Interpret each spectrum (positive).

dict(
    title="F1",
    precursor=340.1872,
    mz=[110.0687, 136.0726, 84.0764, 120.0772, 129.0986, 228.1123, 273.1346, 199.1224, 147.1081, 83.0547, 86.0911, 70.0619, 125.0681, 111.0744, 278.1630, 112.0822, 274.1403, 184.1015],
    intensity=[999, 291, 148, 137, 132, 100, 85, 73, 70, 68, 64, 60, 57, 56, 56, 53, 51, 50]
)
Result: Ion formula probably C16H26N3O5+. The call may need more than this one scan. Elutes at 1.5 min.

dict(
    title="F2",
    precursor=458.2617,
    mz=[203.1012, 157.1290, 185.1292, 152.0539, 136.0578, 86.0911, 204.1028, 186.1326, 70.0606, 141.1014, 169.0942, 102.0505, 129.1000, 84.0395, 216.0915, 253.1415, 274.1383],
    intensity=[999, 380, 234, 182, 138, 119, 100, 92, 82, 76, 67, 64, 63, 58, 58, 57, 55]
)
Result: C20H36N5O7+; most likely C20H35N5O7 as [M+H]+. No structure assigned. Class: Polypeptides. Confidence 0.88. Elutes at 2.6 min.
Annotated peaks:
- m/z 274.1383 C11H20N3O5+
- m/z 185.1292 C9H17N2O2+
- m/z 141.1014 C7H13N2O+
Structure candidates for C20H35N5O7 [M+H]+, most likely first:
- CC(C)CC(NC(=O)C(C)N)C(=O)NC(C)C(=O)N1CCCC1C(=O)NC(CO)C(=O)O (in silico): 11%
- CCC(C)C(NC(=O)C(C)N)C(=O)NC(C)C(=O)N1CCCC1C(=O)NC(CO)C(=O)O (in silico): 4%
- not listed: 85%

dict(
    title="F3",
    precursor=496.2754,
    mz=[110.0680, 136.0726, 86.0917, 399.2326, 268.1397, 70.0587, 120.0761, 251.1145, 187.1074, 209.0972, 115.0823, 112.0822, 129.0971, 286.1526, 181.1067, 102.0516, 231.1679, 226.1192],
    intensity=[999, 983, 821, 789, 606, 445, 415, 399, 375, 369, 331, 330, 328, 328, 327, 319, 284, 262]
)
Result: Formula: undetermined. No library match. Elutes at 3.4 min.

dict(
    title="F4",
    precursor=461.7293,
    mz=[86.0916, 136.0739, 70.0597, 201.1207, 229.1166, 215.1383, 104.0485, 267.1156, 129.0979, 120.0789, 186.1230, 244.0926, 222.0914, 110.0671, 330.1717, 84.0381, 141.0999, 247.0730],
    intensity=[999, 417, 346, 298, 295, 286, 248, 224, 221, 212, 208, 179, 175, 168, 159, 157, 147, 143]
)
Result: Formula: undetermined. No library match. Elutes at 3.4 min.

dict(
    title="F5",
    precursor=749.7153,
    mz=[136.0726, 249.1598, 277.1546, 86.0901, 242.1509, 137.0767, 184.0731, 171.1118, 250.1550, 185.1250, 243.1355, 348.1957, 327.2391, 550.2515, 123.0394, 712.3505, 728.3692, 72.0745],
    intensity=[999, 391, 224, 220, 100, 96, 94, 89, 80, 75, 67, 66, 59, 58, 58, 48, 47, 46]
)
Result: Candidate ion formulas, none certain: C47H93N2O4+ 0.72. If C47H93N2O4+: fragment formulas: 249.1598 C14H21N2O2+, 171.1118 C8H15N2O2+, 123.0394 C2H7N2O4+. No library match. Elutes at 7.2 min.

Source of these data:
Organism: Homo sapiens
Mass spectrometer: maXis
Study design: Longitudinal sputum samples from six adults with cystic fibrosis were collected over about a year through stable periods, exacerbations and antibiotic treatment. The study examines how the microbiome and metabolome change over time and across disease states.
Clinical group: cystic fibrosis
Material: sputum
Extract: ethyl acetate and methanol
Method: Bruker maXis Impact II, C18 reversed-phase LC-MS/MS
Data set: Longitudinal CF Sputum Samples
Keywords: Cystic Fibrosis
Repository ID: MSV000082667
